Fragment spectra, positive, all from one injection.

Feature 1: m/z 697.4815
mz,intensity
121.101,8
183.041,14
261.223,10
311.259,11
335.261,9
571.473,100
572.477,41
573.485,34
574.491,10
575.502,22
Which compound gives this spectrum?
Tentatively CCC=CCC=CCC=CCCCCCCCC(=O)OC(COC(=O)CCCCCCCC=CCCCCCC)COP(=O)(O)OCC or a related isomer (C39H69O8P, [M+H]+). Elutes at 11.0 min.
Peaks:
m/z 121.101 C9H13+
m/z 183.041 C5H12O5P+
m/z 311.259 C19H35O3+
m/z 571.473 C37H63O4+
m/z 573.485 C37H65O4+
m/z 575.502 C37H67O4+
Possible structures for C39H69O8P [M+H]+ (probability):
CCC=CCC=CCC=CCCCCCCCC(=O)OC(COC(=O)CCCCCCCC=CCCCCCC)COP(=O)(O)OCC (22%)
CCC=CCC=CCC=CCCCCCCCC(=O)OCC(COP(=O)(O)OCC)OC(=O)CCCCCCCC=CCCCCCC (in silico) (5%)
other (73%)

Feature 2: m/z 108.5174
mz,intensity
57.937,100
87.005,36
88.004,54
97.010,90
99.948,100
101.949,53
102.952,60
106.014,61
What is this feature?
Reads as inorganic or metal-containing ion. This scan alone may not settle the call. Elutes at 13.2 min.

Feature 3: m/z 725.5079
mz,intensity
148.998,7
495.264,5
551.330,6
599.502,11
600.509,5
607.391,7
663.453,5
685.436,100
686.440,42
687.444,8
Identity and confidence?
Best ion formula, uncertain: C39H75NaO8P+. Some main peaks are unassigned, so the spectrum may be mixed. Elutes at 11.9 min.

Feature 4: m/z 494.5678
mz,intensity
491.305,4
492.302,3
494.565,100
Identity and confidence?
Best ion formula, uncertain: C34H72N+. This scan alone may not settle the call. Elutes at 11.9 min.

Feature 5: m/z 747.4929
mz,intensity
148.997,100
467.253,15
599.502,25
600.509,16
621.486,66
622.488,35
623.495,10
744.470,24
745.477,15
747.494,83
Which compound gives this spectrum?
Tentatively CCCCCC=CCC=CCCCCCCCC(=O)OCC(COP(=O)(O)OCC)OC(=O)CCCCCCCC=CCC=CCCCCC or a related isomer (C41H73O8P, [M+Na]+). Elutes at 12.7 min.
Peaks:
m/z 148.997 C2H7NaO4P+
m/z 747.494 C41H73NaO8P+ precursor
Possible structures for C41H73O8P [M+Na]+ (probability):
CCCCCC=CCC=CCCCCCCCC(=O)OCC(COP(=O)(O)OCC)OC(=O)CCCCCCCC=CCC=CCCCCC (51%)
CCCC=CCC=CCCCCCCCC(=O)OCC(COP(=O)(O)OCC)OC(=O)CCCCCCCCCC=CCC=CCCCCC (7%)
CCCCC=CCC=CCCCCCCCC(=O)OCC(COP(=O)(O)OCC)OC(=O)CCCCCCCC=CCC=CCCCCCC (3%)
other (39%)

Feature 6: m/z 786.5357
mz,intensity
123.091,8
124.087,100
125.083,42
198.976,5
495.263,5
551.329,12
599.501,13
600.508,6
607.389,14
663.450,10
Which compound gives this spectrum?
By mass alone: 124.087 C6H10N3+, 123.091 C7H11N2+. Formula: undetermined. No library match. Elutes at 11.9 min.

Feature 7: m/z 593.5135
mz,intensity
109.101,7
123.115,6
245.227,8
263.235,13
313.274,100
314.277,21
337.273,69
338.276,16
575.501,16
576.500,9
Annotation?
Best ion formula, uncertain: C37H69O5+. Elutes at 11.2 min.
Peaks:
m/z 109.101 C8H13+
m/z 245.227 C18H29+
m/z 263.235 C18H31O+
m/z 313.274 C19H37O3+
m/z 337.273 C21H37O3+
m/z 575.501 C37H67O4+ (loss of H2O)

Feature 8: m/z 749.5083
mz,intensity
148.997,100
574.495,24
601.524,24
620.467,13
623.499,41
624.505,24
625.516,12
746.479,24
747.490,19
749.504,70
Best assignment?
Ion C41H75NaO8P+, likely [M+Na]+ of C41H75O8P; structure open. Class: Glycerophospholipids. Elutes at 11.4 min.
Peaks:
m/z 148.997 C2H7NaO4P+
m/z 625.516 C39H70NaO4+
m/z 749.504 C41H75NaO8P+ precursor
Possible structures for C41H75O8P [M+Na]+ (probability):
CCCCCC=CCC=CCCCCCCCC(=O)OC(COC(=O)CCCCCCCC=CCCCCCCCC)COP(=O)(O)OCC (30%)
CCC=CCC=CCC=CCCCCCCCCCC(=O)OC(COC(=O)CCCCCCCCCCCCCCC)COP(=O)(O)OCC (8%)
CCCC=CCC=CCCCCCCCC(=O)OC(COC(=O)CCCCCCCCCC=CCCCCCCCC)COP(=O)(O)OCC (4%)
other (58%)

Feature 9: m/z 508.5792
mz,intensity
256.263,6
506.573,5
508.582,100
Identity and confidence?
Best ion formula, uncertain: C35H74N+. This scan alone may not settle the call. Elutes at 12.6 min.

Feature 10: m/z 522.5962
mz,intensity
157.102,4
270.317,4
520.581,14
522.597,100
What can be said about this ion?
Ion formula C36H76N+; adduct and structure open. Elutes at 12.7 min.

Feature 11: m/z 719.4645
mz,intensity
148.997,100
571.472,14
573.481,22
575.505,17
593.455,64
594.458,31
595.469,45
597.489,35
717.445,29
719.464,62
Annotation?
Ion C39H69NaO8P+, likely [M+Na]+ of C39H69O8P; structure open. Class: Glycerophospholipids. Elutes at 11.5 min.
Peaks:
m/z 148.997 C2H7NaO4P+
m/z 571.472 C37H63O4+
m/z 575.505 C37H67O4+
m/z 595.469 C37H64NaO4+
m/z 719.464 C39H69NaO8P+ precursor
Possible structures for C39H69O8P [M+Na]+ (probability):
CCC=CCC=CCC=CCCCCCCCC(=O)OC(COC(=O)CCCCCCCC=CCCCCCC)COP(=O)(O)OCC (30%)
CCC=CCC=CCC=CCCCCCCCCCC(=O)OC(COC(=O)CCCCCCCC=CCCCC)COP(=O)(O)OCC (4%)
CCC=CCC=CCC=CCCCCCCCC(=O)OCC(COP(=O)(O)OCC)OC(=O)CCCCCCCC=CCCCCCC (in silico) (4%)
other (62%)

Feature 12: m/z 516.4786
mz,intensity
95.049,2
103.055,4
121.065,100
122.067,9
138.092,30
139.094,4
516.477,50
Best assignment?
Tentatively N-[2-(4-hydroxyphenyl)ethyl]hexacosanamide, CCCCCCCCCCCCCCCCCCCCCCCCCC(=O)NCCc1ccc(O)cc1 or a related isomer (C34H61NO2, [M+H]+). Elutes at 11.4 min.
Peaks:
m/z 121.065 C8H9O+
m/z 138.092 C8H12NO+
m/z 516.477 C34H62NO2+ precursor
Possible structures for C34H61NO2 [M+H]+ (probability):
N-[2-(4-hydroxyphenyl)ethyl]hexacosanamide, CCCCCCCCCCCCCCCCCCCCCCCCCC(=O)NCCc1ccc(O)cc1 (57%)
other (43%)

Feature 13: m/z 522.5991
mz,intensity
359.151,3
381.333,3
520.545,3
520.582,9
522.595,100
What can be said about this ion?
Best ion formula, uncertain: C36H76N+. Elutes at 11.1 min.

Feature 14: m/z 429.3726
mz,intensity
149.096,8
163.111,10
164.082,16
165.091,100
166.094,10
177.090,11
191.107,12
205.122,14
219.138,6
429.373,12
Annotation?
Ion C29H49O2+, likely [M+H]+ of C29H48O2; structure open. Elutes at 11.1 min.
Peaks:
m/z 149.096 C10H13O+
m/z 163.111 C11H15O+
m/z 164.082 C10H12O2+•
m/z 165.091 C10H13O2+
m/z 177.090 C11H13O2+
m/z 191.107 C12H15O2+
m/z 205.122 C13H17O2+
m/z 219.138 C14H19O2+
m/z 429.373 C29H49O2+ precursor
Possible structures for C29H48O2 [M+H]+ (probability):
C=C(C)CCCC(C)CCCC(C)CCCC1(C)CCc2c(C)c(O)c(C)c(C)c2O1 (30%)
C=C(C)C(CCC(C)CCCC(C)C)CCC1(C)CCc2c(C)c(O)c(C)c(C)c2O1 (3%)
other (67%)

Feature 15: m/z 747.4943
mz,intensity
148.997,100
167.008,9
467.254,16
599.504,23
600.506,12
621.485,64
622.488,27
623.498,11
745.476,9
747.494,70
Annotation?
Tentatively CCCCCC=CCC=CCCCCCCCC(=O)OCC(COP(=O)(O)OCC)OC(=O)CCCCCCCC=CCC=CCCCCC or a related isomer (C41H73O8P, [M+Na]+). Elutes at 11.6 min.
Peaks:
m/z 148.997 C2H7NaO4P+
m/z 167.008 C2H9NaO5P+
m/z 599.504 C39H67O4+
m/z 623.498 C39H68NaO4+
m/z 747.494 C41H73NaO8P+ precursor
Possible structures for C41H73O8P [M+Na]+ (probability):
CCCCCC=CCC=CCCCCCCCC(=O)OCC(COP(=O)(O)OCC)OC(=O)CCCCCCCC=CCC=CCCCCC (52%)
CCCC=CCC=CCCCCCCCC(=O)OCC(COP(=O)(O)OCC)OC(=O)CCCCCCCCCC=CCC=CCCCCC (7%)
CCCCC=CCC=CCCCCCCCC(=O)OCC(COP(=O)(O)OCC)OC(=O)CCCCCCCC=CCC=CCCCCCC (3%)
other (38%)

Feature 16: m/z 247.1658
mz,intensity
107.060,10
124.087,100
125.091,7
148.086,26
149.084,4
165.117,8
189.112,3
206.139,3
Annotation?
Best ion formula, uncertain: C12H19N6+. Elutes at 13.2 min.
Peaks:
m/z 107.060 C6H7N2+
m/z 124.087 C6H10N3+
m/z 148.086 C8H10N3+ (loss of C4H9N3)

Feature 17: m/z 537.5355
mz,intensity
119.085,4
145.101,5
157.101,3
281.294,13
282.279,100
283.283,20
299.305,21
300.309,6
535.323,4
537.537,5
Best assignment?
Tentatively N-[2-(hexadecanoylamino)ethyl]hexadecanamide, CCCCCCCCCCCCCCCC(=O)NCCNC(=O)CCCCCCCCCCCCCCC or a related isomer (C34H68N2O2, [M+H]+). Class: Fatty Acyls. Elutes at 12.0 min.
Peaks:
m/z 119.085 C9H11+
m/z 145.101 C11H13+
m/z 281.294 C18H37N2+
m/z 282.279 C18H36NO+
m/z 299.305 C18H39N2O+
m/z 537.537 C34H69N2O2+ precursor
Possible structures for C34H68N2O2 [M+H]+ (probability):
N-[2-(hexadecanoylamino)ethyl]hexadecanamide, CCCCCCCCCCCCCCCC(=O)NCCNC(=O)CCCCCCCCCCCCCCC (65%)
other (35%)

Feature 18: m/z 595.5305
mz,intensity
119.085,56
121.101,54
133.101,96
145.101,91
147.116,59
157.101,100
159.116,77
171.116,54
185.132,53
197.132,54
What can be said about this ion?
Best ion formula, uncertain: C37H71O5+. Elutes at 11.0 min.
Peaks:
m/z 119.085 C9H11+
m/z 121.101 C9H13+
m/z 133.101 C10H13+
m/z 145.101 C11H13+
m/z 147.116 C11H15+
m/z 157.101 C12H13+
m/z 159.116 C12H15+
m/z 171.116 C13H15+
m/z 185.132 C14H17+
m/z 197.132 C15H17+

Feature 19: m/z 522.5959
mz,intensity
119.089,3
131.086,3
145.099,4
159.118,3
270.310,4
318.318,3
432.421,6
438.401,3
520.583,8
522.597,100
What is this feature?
Best ion formula, uncertain: C36H76N+. Elutes at 11.7 min.

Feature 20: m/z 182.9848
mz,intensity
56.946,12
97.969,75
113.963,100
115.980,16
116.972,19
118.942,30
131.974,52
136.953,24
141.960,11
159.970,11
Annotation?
Reads as inorganic or metal-containing ion. Elutes at 13.5 min.

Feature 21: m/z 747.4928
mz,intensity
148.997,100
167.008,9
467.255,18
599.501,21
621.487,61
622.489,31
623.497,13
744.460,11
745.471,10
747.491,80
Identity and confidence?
Tentatively CCCCCC=CCC=CCCCCCCCC(=O)OCC(COP(=O)(O)OCC)OC(=O)CCCCCCCC=CCC=CCCCCC or a related isomer (C41H73O8P, [M+Na]+). Elutes at 12.2 min.
Peaks:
m/z 148.997 C2H7NaO4P+
m/z 167.008 C2H9NaO5P+
m/z 623.497 C39H68NaO4+
m/z 747.491 C41H73NaO8P+ precursor
Possible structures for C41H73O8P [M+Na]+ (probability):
CCCCCC=CCC=CCCCCCCCC(=O)OCC(COP(=O)(O)OCC)OC(=O)CCCCCCCC=CCC=CCCCCC (52%)
CCCC=CCC=CCCCCCCCC(=O)OCC(COP(=O)(O)OCC)OC(=O)CCCCCCCCCC=CCC=CCCCCC (7%)
CCCCC=CCC=CCCCCCCCC(=O)OCC(COP(=O)(O)OCC)OC(=O)CCCCCCCC=CCC=CCCCCCC (3%)
other (38%)

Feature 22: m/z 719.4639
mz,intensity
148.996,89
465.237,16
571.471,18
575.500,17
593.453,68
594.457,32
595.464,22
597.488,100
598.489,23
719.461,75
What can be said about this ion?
Best ion formula, uncertain: C39H69NaO8P+. Elutes at 11.0 min.

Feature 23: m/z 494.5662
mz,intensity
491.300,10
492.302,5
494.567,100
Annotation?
Ion formula C34H72N+; adduct and structure open. This scan alone may not settle the call. Elutes at 12.6 min.

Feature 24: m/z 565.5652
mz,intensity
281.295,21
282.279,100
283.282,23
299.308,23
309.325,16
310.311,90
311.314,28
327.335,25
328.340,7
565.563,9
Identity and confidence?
Tentatively N-[2-(hexadecanoylamino)ethyl]octadecanamide, CCCCCCCCCCCCCCCCCC(=O)NCCNC(=O)CCCCCCCCCCCCCCC or a related isomer (C36H72N2O2, [M+H]+). Elutes at 13.1 min.
Peaks:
m/z 281.295 C18H37N2+
m/z 282.279 C18H36NO+
m/z 309.325 C20H41N2+
m/z 310.311 C20H40NO+
m/z 327.335 C20H43N2O+
m/z 565.563 C36H73N2O2+ precursor
Possible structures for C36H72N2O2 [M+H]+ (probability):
N-[2-(hexadecanoylamino)ethyl]octadecanamide, CCCCCCCCCCCCCCCCCC(=O)NCCNC(=O)CCCCCCCCCCCCCCC (64%)
other (36%)

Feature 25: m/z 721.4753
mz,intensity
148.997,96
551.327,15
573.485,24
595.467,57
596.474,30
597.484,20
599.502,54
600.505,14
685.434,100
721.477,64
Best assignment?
Best ion formula, uncertain: C39H71NaO8P+. Elutes at 11.9 min.
Peaks:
m/z 148.997 C2H7NaO4P+
m/z 597.484 C37H66NaO4+
m/z 599.502 C37H68NaO4+
m/z 721.477 C39H71NaO8P+ precursor

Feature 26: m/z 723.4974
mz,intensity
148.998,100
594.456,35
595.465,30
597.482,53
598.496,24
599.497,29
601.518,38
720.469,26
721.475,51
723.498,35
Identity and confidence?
Tentatively 1-palmitoyl-2-linoleoyl-glycero-3-phosphoethanol, CCCCCC=CCC=CCCCCCCCC(=O)OC(COC(=O)CCCCCCCCCCCCCCC)COP(=O)(O)OCC or a related isomer (C39H73O8P, [M+Na]+). Elutes at 11.4 min.
Peaks:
m/z 148.998 C2H7NaO4P+
m/z 601.518 C37H70NaO4+
m/z 723.498 C39H73NaO8P+ precursor

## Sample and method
Source given for the study: food metagenome
MS platform: maXis
Material: Tomatoes_raw
Extract: ethanol-water (19:1)
Method: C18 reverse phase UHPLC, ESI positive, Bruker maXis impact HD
Food category: food_source_plant
Setting: solid material, frozen
Dataset: GFOP - Food - Beverage - Data set 1
